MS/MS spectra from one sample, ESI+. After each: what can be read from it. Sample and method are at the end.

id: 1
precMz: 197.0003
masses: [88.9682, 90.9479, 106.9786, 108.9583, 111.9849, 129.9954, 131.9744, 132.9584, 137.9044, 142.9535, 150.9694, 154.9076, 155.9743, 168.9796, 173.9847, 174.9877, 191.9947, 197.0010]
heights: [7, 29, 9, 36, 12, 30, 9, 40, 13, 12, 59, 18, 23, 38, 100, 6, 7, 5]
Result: Reads as inorganic or metal-containing ion. Estimated probability 0.80. Retention 496 s.

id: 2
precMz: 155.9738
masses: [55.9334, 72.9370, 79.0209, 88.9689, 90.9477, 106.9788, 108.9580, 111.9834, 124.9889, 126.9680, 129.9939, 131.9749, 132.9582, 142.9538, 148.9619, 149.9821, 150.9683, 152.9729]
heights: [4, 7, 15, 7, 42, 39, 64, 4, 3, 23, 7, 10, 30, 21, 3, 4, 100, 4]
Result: Reads as inorganic or metal-containing ion. Estimated probability 0.80. Retention 502 s.

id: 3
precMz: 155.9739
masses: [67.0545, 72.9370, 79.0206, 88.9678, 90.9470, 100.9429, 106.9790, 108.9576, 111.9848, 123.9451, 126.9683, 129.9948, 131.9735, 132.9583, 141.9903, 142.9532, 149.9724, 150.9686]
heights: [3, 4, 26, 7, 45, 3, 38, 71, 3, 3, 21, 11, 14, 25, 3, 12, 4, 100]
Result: Reads as inorganic or metal-containing ion. Estimated probability 0.80. Retention 503 s.

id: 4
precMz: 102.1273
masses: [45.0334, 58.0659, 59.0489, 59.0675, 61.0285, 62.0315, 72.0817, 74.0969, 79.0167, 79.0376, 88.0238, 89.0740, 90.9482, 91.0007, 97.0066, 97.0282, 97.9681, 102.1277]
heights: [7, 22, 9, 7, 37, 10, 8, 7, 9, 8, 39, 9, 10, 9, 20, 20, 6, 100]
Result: Best ion formula, uncertain: C6H16N+. Retention 496 s.

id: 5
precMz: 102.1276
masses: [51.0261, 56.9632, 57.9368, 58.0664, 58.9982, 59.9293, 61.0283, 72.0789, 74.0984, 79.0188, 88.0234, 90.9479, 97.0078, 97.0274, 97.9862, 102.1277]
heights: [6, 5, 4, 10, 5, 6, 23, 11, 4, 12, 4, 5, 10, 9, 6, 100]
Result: Ion formula C6H16N+; adduct and structure open. This scan alone may not settle the call. Retention 505 s.

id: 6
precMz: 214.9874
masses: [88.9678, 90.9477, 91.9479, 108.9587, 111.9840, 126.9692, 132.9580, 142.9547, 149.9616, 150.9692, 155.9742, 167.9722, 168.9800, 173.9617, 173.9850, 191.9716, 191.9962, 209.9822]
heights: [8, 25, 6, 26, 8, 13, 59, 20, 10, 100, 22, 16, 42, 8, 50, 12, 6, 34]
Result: Reads as inorganic or metal-containing ion. Estimated probability 0.80. Retention 490 s.

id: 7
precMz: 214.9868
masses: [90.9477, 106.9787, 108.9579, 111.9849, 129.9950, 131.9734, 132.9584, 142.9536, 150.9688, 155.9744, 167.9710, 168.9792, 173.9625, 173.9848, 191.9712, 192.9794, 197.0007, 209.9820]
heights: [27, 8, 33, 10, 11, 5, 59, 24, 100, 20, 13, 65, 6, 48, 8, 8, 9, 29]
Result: Reads as inorganic or metal-containing ion. Estimated probability 0.80. Retention 491 s.

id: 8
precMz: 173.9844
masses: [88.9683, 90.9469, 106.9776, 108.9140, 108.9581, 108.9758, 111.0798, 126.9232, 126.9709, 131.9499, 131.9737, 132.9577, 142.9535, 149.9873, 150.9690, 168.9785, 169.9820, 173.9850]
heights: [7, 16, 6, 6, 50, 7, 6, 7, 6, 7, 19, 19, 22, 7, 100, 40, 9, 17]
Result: Reads as inorganic or metal-containing ion. Estimated probability 0.80. Retention 488 s.

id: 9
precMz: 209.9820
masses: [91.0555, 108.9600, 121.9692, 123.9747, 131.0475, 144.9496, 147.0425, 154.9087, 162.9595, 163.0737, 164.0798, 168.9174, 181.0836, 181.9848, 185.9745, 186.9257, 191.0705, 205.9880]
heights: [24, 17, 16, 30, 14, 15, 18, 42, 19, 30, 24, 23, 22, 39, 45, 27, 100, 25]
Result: Not annotated. Retention 491 s.

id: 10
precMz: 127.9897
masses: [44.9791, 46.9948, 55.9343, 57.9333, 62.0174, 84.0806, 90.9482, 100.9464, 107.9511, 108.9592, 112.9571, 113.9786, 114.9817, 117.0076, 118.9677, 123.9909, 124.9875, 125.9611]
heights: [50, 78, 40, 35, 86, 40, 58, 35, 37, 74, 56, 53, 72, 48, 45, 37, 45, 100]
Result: Reads as inorganic or metal-containing ion. Estimated probability 0.65. Retention 490 s.

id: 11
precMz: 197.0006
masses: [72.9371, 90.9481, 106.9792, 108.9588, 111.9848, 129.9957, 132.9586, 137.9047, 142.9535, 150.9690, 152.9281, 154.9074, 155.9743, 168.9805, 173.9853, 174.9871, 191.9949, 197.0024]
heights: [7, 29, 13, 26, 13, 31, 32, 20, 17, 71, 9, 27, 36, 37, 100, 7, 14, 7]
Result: Reads as inorganic or metal-containing ion. Estimated probability 0.80. Retention 487 s.

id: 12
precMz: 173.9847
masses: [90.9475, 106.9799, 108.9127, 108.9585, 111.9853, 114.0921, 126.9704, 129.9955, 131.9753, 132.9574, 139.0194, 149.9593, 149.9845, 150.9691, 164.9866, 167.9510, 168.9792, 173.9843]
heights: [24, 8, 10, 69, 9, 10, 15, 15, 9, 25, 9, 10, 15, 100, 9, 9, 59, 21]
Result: Reads as inorganic or metal-containing ion. Estimated probability 0.80. Retention 489 s.

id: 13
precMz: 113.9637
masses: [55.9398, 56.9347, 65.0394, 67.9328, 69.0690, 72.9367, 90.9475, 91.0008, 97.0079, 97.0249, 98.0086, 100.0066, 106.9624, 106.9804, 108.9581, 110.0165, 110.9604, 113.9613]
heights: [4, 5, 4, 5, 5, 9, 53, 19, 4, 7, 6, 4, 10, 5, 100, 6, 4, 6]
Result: Reads as inorganic or metal-containing ion. Estimated probability 0.80. Retention 504 s.

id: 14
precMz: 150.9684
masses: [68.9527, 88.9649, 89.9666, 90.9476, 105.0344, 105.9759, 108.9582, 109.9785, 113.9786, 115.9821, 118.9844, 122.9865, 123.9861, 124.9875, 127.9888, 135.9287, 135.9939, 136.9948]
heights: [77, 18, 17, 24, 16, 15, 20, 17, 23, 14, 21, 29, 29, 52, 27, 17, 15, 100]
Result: Reads as inorganic or metal-containing ion. Estimated probability 0.65. Retention 487 s.

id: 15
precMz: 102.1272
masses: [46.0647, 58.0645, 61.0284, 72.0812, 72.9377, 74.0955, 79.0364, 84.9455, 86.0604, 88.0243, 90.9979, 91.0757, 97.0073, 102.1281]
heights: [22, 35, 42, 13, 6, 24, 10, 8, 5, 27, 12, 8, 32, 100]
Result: Likely formula C6H15N ([M+H]+, ion C6H16N+). Retention 498 s.

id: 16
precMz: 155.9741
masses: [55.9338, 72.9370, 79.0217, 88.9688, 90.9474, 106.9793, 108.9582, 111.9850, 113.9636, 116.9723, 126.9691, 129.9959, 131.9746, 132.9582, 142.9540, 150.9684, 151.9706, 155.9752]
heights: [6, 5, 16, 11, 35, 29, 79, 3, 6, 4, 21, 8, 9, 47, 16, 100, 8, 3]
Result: Reads as inorganic or metal-containing ion. Estimated probability 0.80. Retention 504 s.

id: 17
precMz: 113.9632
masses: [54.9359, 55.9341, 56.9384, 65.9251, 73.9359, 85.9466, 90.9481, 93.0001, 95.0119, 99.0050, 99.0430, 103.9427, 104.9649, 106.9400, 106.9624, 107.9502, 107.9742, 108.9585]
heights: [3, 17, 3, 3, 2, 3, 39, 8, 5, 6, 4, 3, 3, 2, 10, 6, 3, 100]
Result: Reads as inorganic or metal-containing ion. Estimated probability 0.80. Retention 505 s.

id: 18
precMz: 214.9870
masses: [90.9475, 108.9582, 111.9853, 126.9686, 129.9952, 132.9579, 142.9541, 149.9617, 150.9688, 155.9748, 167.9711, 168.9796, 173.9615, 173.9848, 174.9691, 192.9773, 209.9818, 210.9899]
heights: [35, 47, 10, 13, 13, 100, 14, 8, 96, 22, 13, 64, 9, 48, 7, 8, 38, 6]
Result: Reads as inorganic or metal-containing ion. Estimated probability 0.80. Retention 489 s.

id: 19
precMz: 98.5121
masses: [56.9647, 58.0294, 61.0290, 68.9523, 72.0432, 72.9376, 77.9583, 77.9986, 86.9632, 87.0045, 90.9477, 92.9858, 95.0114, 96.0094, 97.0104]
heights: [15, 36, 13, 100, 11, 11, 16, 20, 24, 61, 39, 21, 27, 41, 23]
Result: Unassigned. Retention 494 s.

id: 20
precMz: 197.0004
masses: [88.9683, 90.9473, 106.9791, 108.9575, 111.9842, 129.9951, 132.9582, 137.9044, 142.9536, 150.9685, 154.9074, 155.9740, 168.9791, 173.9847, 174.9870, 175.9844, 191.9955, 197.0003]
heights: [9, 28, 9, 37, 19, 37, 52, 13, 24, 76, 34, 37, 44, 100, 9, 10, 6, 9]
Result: Reads as inorganic or metal-containing ion. Estimated probability 0.80. Retention 495 s.

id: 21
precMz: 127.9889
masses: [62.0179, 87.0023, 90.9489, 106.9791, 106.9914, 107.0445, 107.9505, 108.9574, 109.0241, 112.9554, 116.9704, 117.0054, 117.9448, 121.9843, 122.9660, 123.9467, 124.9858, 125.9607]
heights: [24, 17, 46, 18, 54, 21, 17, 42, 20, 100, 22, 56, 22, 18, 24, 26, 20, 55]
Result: Reads as inorganic or metal-containing ion. Estimated probability 0.65. Retention 489 s.

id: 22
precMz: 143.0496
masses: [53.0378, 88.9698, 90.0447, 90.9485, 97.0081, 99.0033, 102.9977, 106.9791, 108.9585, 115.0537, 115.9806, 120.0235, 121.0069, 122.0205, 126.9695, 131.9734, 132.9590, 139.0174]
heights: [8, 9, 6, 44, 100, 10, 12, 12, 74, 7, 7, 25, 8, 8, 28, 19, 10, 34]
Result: Ion formula C5H12NaOS+; adduct and structure open. This ion alone may not settle the call. Some main peaks are unassigned, so the spectrum may be mixed. Retention 497 s.

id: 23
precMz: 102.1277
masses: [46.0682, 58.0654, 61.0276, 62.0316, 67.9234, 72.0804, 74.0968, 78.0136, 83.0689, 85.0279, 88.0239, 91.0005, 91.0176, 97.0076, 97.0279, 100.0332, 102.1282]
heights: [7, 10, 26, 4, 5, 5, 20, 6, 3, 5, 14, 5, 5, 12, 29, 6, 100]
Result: Best ion formula, uncertain: C6H16N+. Retention 501 s.

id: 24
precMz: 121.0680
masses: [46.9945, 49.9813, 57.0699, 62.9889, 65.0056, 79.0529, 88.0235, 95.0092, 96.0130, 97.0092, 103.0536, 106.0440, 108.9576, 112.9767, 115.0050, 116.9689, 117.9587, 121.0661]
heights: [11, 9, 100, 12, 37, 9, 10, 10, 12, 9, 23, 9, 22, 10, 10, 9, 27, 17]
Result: Best ion formula, uncertain: C5H13OS+. Estimated probability 0.54. Retention 499 s.
Annotated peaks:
m/z 46.9945 CH3S+ (C4H10O lost)
m/z 57.0699 C4H9+ (CH4OS lost)
m/z 65.0056 CH5OS+ (C4H8 lost)

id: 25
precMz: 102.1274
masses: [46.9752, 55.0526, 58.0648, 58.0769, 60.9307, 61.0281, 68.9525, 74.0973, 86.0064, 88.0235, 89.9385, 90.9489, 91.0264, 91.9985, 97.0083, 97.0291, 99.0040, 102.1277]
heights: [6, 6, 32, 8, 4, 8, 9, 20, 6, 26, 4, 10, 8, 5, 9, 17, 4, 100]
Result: Best ion formula, uncertain: C6H16N+. Retention 492 s.

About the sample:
Organism or sample type: Stereospermum acuminatissimum
Study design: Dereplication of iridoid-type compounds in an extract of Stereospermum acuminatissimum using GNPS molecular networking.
Project: extraction of irridoids from stereospermum genus.
